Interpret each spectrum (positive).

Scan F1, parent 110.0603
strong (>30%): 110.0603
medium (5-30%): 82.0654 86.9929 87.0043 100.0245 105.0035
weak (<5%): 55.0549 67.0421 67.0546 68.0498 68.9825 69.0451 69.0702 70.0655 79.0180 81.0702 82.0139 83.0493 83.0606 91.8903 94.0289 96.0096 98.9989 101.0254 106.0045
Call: Best ion formula, uncertain: C6H8NO+. The call may need more than this one scan. Retention time: 3.6 min.

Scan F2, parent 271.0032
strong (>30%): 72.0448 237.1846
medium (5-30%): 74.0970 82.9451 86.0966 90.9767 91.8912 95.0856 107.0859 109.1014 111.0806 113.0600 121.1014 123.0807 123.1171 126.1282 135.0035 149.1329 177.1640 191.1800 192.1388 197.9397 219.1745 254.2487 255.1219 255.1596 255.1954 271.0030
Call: Best ion formula, uncertain: C10H11N2OS3+. This scan alone may not settle the call. Some main peaks are unassigned, so the spectrum may be mixed. Retention time: 4.5 min.

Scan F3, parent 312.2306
strong (>30%): 98.9843 [H4O4P+]
medium (5-30%): 149.1329 [C11H17+] 155.0469 [C4H12O4P+] 211.1098 [C8H20O4P+] 267.1722 [C12H28O4P+ (C2H7N lost)]
weak (<5%): 95.0856 [C7H11+] 152.9083 297.2424
Call: Likely formula C14H31O4P ([M+NH4]+, ion C14H35NO4P+). Retention time: 5.3 min.
Candidates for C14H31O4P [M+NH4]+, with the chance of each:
dibutyl hexyl phosphate, CCCCCCOP(=O)(OCCCC)OCCCC: 11%
butyl ethyl octyl phosphate, CCCCCCCCOP(=O)(OCC)OCCCC: 4%
other: 85%

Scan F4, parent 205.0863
strong (>30%): 149.0237 [C8H5O3+ (C4H8 lost)]
medium (5-30%): 57.0704 [C4H9+] 80.9481 90.9769 116.0532
weak (<5%): 139.9372
Call: The ion is C12H13O3+. Retention time: 5.7 min.
Candidates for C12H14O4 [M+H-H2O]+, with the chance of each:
Diethyl phthalate, CCOC(=O)c1ccccc1C(=O)OCC: 30%
Monobutyl phthalate, CCCCOC(=O)c1ccccc1C(=O)O: 9%
other: 61%

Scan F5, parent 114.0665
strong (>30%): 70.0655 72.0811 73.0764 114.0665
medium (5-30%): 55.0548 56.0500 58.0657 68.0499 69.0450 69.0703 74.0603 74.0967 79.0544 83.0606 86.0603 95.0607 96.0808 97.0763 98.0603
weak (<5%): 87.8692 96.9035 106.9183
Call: Best ion formula, uncertain: C4H8N3O+. Retention time: 6.8 min.

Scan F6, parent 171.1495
strong (>30%): 72.0448 [C3H6NO+ (C6H13N lost)] 89.0711 [C3H9N2O+ (C6H10 lost)] 100.1122 [C6H14N+ (C3H5NO lost)] 113.1074 [C6H13N2+ (C3H6O lost)] 126.1028 130.0616 154.1339 171.1494 [C9H19N2O+ (precursor)]
medium (5-30%): 56.0501 [C3H6N+] 59.0609 [C2H7N2+] 70.0655 [C4H8N+] 72.0812 [C4H10N+ (C5H9NO lost)] 83.0607 [C4H7N2+ (C5H12O lost)] 83.0858 [C6H11+ (C3H8N2O lost)] 85.0763 [C4H9N2+ (C5H10O lost)] 87.0920 [C4H11N2+ (C5H8O lost)] 91.0293 97.0763 [C5H9N2+ (C4H10O lost)] 98.0715 100.0507 101.0713 [C4H9N2O+ (C5H10 lost)] 110.0717 111.0920 [C6H11N2+ (C3H8O lost)] 112.0873 124.0874 128.1440 [C8H18N+ (HNCO lost)] 131.0484 132.0561
Call: Likely formula C9H18N2O ([M+H]+, ion C9H19N2O+). Retention time: 7.5 min.

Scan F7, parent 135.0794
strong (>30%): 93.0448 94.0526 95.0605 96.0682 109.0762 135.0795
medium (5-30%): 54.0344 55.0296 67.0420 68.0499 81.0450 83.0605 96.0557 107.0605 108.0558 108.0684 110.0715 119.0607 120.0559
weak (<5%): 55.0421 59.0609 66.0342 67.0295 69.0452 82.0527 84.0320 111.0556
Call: Neutral losses: HCN to 108.0684. Low-mass fragments fit 120.0559 C6H6N3+, 119.0607 C7H7N2+, 108.0558 C5H6N3+, 107.0605 C6H7N2+, 96.0557 C4H6N3+, 95.0605 C5H7N2+, 93.0448 C5H5N2+, 81.0450 C4H5N2+, 68.0499 C4H6N+. Retention time: 7.8 min.

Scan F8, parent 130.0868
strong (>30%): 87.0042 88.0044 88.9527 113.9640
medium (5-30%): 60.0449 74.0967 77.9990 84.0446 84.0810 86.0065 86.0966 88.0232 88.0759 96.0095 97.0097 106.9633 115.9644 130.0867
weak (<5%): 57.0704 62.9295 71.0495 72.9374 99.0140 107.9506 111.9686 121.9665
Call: Likely formula C6H11NO2 ([M+H]+, ion C6H12NO2+). Some main peaks are unassigned, so the spectrum may be mixed. Retention time: 8.4 min.

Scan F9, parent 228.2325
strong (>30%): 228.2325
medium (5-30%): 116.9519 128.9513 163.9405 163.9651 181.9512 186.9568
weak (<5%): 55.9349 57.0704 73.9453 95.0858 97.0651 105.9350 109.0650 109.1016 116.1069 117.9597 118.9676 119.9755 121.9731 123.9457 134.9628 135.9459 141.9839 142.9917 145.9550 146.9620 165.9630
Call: Reads as inorganic or metal-containing ion. Retention time: 8.5 min.

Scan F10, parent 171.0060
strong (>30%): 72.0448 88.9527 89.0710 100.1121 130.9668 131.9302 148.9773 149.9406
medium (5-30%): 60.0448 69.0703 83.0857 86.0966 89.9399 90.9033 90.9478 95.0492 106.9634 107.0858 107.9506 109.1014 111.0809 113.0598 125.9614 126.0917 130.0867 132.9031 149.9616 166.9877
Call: Reads as inorganic or metal-containing ion. Retention time: 8.6 min.

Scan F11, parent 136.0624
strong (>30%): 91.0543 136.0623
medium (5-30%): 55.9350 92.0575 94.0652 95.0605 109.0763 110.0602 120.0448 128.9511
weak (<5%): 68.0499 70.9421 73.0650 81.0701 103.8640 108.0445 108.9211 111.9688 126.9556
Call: Best ion formula, uncertain: C5H6N5+. Retention time: 8.7 min.

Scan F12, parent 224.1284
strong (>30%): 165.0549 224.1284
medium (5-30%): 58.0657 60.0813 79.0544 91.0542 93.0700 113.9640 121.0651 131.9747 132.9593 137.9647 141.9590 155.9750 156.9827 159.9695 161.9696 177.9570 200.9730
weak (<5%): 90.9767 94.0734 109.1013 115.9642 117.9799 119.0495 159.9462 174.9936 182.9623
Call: The ion is C12H18NO3+. Retention time: 8.7 min.

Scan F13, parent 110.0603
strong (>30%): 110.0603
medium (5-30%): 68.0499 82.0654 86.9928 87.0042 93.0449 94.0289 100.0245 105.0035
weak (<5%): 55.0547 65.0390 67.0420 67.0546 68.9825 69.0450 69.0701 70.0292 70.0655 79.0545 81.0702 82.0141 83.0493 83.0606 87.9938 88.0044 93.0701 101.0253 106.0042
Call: Best ion formula, uncertain: C6H8NO+. The call may need more than this one scan. Retention time: 9.0 min.

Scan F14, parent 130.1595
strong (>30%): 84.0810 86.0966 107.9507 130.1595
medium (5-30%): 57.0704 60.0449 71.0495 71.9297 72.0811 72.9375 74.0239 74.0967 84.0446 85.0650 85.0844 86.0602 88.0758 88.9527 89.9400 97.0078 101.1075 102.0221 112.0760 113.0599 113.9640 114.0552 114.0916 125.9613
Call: Best ion formula, uncertain: C8H20N+. Some main peaks are unassigned, so the spectrum may be mixed. Retention time: 9.0 min.

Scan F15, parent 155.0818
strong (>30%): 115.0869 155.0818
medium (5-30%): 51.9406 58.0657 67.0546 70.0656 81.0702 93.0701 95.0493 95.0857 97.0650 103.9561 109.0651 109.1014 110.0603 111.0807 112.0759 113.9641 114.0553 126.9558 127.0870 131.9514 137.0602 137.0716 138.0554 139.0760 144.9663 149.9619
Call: The ion is C7H11N2O2+. Retention time: 9.2 min.

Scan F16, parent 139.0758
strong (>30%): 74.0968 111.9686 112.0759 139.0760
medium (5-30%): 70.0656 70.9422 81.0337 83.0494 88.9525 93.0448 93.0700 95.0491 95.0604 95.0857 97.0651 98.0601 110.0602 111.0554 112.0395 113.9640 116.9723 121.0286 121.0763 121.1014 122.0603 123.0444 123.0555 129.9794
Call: Neutral losses: C2H2O to 97.0651, CO2 to 95.0857, CH2O2 to 93.0700. Low-mass fragments fit 123.0555 C6H7N2O+, 123.0444 C7H7O2+, 111.0554 C5H7N2O+, 110.0602 C6H8NO+, 98.0601 C5H8NO+, 97.0651 C6H9O+, 95.0857 C7H11+, 95.0604 C5H7N2+, 95.0491 C6H7O+, 93.0700 C7H9+, 93.0448 C5H5N2+, 83.0494 C5H7O+, 81.0337 C5H5O+, 74.0968 C4H12N+, 70.0656 C4H8N+. Retention time: 9.2 min.

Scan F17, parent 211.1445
strong (>30%): 70.0656 [C4H8N+] 88.0759 [C4H10NO+] 89.0598 195.1233 211.1444 [C11H19N2O2+ (precursor)]
medium (5-30%): 59.0497 [C3H7O+] 80.9480 82.9450 86.0601 [C4H8NO+] 86.0966 [C5H12N+] 93.0698 [C7H9+] 95.0858 [C7H11+] 98.0602 [C5H8NO+] 107.0858 [C8H11+] 109.0650 [C7H9O+] 110.0600 [C6H8NO+] 123.1171 [C9H15+ (C2H4N2O2 lost)] 125.0714 [C6H9N2O+ (C5H10O lost)] 132.0735 133.0864 147.1174 149.0600 151.1118 [C10H15O+ (CH4N2O lost)] 166.0866 [C9H12NO2+ (C2H7N lost)] 183.1498 [C10H19N2O+ (CO lost)] 187.8118 193.1226 195.0770
Call: Likely formula C11H18N2O2 ([M+H]+, ion C11H19N2O2+). Retention time: 9.3 min.

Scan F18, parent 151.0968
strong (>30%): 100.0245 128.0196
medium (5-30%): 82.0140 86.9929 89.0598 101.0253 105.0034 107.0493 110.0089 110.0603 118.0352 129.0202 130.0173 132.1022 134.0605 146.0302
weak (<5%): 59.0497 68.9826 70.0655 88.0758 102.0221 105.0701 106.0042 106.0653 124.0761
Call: The ion is C6H15O4+. Some main peaks are unassigned, so the spectrum may be mixed. Retention time: 9.3 min.

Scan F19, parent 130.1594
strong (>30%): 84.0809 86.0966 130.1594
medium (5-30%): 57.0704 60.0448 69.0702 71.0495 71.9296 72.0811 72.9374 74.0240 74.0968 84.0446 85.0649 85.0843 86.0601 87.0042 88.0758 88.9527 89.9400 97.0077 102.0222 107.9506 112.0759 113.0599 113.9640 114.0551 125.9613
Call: Best ion formula, uncertain: C8H20N+. Some main peaks are unassigned, so the spectrum may be mixed. Retention time: 9.3 min.
